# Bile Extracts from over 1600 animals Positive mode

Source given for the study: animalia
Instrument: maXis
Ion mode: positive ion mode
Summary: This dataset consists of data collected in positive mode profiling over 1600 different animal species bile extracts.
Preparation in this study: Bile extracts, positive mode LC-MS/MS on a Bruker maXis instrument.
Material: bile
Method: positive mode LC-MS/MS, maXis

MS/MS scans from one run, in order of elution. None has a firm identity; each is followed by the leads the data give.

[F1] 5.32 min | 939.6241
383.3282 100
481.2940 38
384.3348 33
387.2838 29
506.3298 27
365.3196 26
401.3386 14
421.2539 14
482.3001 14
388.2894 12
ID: Ion formula probably C54H92KO10+. This ion alone may not settle the call. Estimated probability 0.70.
Peak assignments: 401.3386 C27H45O2+; 383.3282 C27H43O+

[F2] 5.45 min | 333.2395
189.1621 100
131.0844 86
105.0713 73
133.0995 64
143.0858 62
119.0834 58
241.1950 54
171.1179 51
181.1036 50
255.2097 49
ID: Ion formula probably C21H33O3+.

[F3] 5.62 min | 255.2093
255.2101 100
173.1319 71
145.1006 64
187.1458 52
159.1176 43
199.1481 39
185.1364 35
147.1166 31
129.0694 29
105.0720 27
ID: Ion formula probably C19H27+. May be an in-source fragment.

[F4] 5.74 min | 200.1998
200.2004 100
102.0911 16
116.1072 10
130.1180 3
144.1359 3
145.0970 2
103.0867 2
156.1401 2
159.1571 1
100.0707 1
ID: Likely formula C12H25NO ([M+H]+, ion C12H26NO+). This scan alone may not settle the call. Estimated probability 0.89.
Possible structures for C12H25NO [M+H]+ (probability): N,N-Dimethyldecanamide, CCCCCCCCCC(=O)N(C)C: 14%; Dodecanamide, CCCCCCCCCCCC(N)=O: 5%; N-hexylhexanamide, CCCCCCNC(=O)CCCCC: 3%; none of these: 78%
Peak assignments: 200.2004 C12H26NO+ precursor; 116.1072 C6H14NO+ loss of C6H12; 102.0911 C5H12NO+ loss of C7H14

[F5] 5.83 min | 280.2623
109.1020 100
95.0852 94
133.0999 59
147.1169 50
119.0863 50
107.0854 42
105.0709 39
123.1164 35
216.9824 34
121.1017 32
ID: Tentatively the lipid FA 18:2 amide (C18H33NO, [M+H]+). Estimated probability 0.62.
Peak assignments: 147.1169 C11H15+; 133.0999 C10H13+; 123.1164 C9H15+; 121.1017 C9H13+; 119.0863 C9H11+; 109.1020 C8H13+; 107.0854 C8H11+; 105.0709 C8H9+; 95.0852 C7H11+

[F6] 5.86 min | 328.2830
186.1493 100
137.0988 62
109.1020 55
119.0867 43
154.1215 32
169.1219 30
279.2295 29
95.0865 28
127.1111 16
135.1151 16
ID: Ion formula probably C19H38NO3+. Estimated probability 0.84.
Peak assignments: 279.2295 C18H31O2+ loss of CH7NO; 186.1493 C10H20NO2+; 169.1219 C10H17O2+; 154.1215 C9H16NO+; 135.1151 C10H15+; 127.1111 C8H15O+; 119.0867 C9H11+; 109.1020 C8H13+; 95.0865 C7H11+

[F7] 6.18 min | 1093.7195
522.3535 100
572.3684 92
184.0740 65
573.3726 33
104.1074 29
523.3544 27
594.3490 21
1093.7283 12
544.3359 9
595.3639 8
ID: The ion is C54H108N2NaO14P2+. This ion alone may not settle the call. Much of the strong signal is not assigned to this ion.

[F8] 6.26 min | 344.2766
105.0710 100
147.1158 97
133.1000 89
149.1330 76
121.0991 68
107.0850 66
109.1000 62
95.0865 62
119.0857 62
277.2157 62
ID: Ion formula probably C19H38NO4+. This scan alone may not settle the call. Estimated probability 0.74.
Peak assignments: 277.2157 C18H29O2+ loss of CH9NO2; 149.1330 C11H17+; 147.1158 C11H15+; 133.1000 C10H13+; 119.0857 C9H11+; 109.1000 C8H13+; 107.0850 C8H11+; 105.0710 C8H9+; 95.0865 C7H11+

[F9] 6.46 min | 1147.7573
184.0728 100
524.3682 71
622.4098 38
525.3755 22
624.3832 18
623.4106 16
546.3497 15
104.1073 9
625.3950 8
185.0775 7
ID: Ion formula probably C60H113N2O14P2+. This ion alone may not settle the call. Much of the strong signal is not assigned to this ion.

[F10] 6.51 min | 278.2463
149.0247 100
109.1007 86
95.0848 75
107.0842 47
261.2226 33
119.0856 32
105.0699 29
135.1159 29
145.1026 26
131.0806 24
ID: Ion formula probably C18H32NO+. Estimated probability 0.54.
Peak assignments: 261.2226 C18H29O+ loss of NH3; 135.1159 C10H15+; 119.0856 C9H11+; 109.1007 C8H13+; 107.0842 C8H11+; 105.0699 C8H9+; 95.0848 C7H11+

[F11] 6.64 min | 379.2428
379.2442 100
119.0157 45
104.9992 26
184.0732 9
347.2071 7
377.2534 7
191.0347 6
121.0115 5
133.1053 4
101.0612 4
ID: Formula: undetermined. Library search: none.

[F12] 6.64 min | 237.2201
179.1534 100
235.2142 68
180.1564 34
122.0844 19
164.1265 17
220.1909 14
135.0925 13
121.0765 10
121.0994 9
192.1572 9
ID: Formula: undetermined. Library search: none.

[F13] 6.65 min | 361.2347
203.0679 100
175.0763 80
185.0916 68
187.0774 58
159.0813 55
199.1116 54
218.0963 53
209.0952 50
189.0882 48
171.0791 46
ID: Ion formula probably C22H33O4+. Estimated probability 0.52.
Peak assignments: 203.0679 C12H11O3+; 199.1116 C14H15O+; 175.0763 C11H11O2+; 171.0791 C12H11O+; 159.0813 C11H11O+

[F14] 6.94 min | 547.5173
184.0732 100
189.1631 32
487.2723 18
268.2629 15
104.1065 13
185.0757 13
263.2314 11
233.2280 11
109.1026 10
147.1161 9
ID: Low-mass fragments fit 104.1065 C5H14NO+. Formula: undetermined. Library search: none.

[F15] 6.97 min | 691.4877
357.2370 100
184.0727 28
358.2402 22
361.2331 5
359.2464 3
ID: Ion formula probably C42H68NaO6+. Estimated probability 0.59.
Peak assignments: 361.2331 C20H34NaO4+; 357.2370 C21H34NaO3+

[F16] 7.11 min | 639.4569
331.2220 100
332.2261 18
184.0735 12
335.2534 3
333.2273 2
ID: Ion formula probably C38H64NaO6+. Estimated probability 0.84.
Peak assignments: 331.2220 C19H32NaO3+

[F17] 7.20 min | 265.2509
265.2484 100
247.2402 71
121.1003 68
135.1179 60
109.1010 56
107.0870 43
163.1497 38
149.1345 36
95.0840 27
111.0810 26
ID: Neutral losses: H2O to 247.2402. Candidate ion formulas, none certain: C18H33O+ (53% of fragment height). Under C18H33O+: fragments: 247.2402 C18H31+, 135.1179 C10H15+, 121.1003 C9H13+, 111.0810 C7H11O+, 109.1010 C8H13+, 95.0840 C7H11+. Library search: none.

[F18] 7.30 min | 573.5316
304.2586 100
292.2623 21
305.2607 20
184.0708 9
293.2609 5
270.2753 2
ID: Likely formula C35H70N2O2 ([M+Na]+, ion C35H70N2NaO2+). This ion alone may not settle the call. Estimated probability 0.78.
Peak assignments: 304.2586 C18H35NNaO+; 293.2609 C18H33N2O+

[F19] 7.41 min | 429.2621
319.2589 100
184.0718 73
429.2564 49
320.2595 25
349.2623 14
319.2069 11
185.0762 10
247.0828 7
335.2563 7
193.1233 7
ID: Formula: undetermined. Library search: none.

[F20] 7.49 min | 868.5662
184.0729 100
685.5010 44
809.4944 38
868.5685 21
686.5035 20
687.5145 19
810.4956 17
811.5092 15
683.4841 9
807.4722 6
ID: Ion formula probably C45H84NNaO11P+. This scan alone may not settle the call. Estimated probability 0.75.
Peak assignments: 868.5685 C45H84NNaO11P+ precursor; 811.5092 C42H77NaO11P+ loss of C3H7N; 809.4944 C42H75NaO11P+ loss of C3H9N

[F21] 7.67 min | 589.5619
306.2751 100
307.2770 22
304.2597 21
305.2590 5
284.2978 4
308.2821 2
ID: Ion formula probably C36H74N2NaO2+. This ion alone may not settle the call. Estimated probability 0.65.
Peak assignments: 306.2751 C18H37NNaO+; 304.2597 C18H35NNaO+

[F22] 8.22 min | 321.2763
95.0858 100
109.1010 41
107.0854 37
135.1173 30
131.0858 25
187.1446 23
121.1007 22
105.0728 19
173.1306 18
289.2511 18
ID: Ion formula probably C21H37O2+. Estimated probability 0.84.
Possible structures for C21H36O2 [M+H]+ (probability): pregnanediol, CC(O)C1CCC2C3CCC4CC(O)CCC4(C)C3CCC12C: 23%; none of these: 77%
Peak assignments: 289.2511 C20H33O+ loss of CH4O; 173.1306 C13H17+; 135.1173 C10H15+; 131.0858 C10H11+; 121.1007 C9H13+; 109.1010 C8H13+; 107.0854 C8H11+; 95.0858 C7H11+

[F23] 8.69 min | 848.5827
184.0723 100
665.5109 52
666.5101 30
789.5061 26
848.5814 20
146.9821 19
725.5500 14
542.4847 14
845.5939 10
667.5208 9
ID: Ion formula probably C46H84NNaO9P+. This ion alone may not settle the call. Estimated probability 0.59.
Peak assignments: 848.5814 C46H84NNaO9P+ precursor; 789.5061 C43H75NaO9P+ loss of C3H9N; 146.9821 C2H5NaO4P+

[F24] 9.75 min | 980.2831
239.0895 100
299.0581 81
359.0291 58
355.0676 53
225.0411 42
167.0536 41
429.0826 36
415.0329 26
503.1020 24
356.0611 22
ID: Likely siloxane background ion. Estimated probability 0.95.

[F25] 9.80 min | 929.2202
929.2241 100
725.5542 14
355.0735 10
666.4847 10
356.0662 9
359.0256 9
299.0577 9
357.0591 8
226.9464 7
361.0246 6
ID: Likely siloxane background ion. This scan alone may not settle the call. Estimated probability 0.93.

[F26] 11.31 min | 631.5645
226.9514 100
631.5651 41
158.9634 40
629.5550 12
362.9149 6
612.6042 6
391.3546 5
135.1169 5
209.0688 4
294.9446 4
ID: Likely inorganic or metal-containing ion. Estimated probability 0.80.

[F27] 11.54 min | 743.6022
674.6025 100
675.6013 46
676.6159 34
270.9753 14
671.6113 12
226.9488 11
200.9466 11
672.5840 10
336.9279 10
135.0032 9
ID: Candidate ion formulas, none certain: C42H84N2O6P+ (79% of fragment height). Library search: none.

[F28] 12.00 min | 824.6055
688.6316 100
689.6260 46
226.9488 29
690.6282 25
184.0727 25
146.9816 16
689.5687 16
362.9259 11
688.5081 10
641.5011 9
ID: Ion formula probably C47H87NO8P+. This scan alone may not settle the call.

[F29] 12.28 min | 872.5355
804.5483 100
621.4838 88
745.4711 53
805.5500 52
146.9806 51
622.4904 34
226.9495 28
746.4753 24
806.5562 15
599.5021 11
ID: Ion formula probably C47H80NNaO10P+. This ion alone may not settle the call. Estimated probability 0.62.
Peak assignments: 146.9806 C2H5NaO4P+
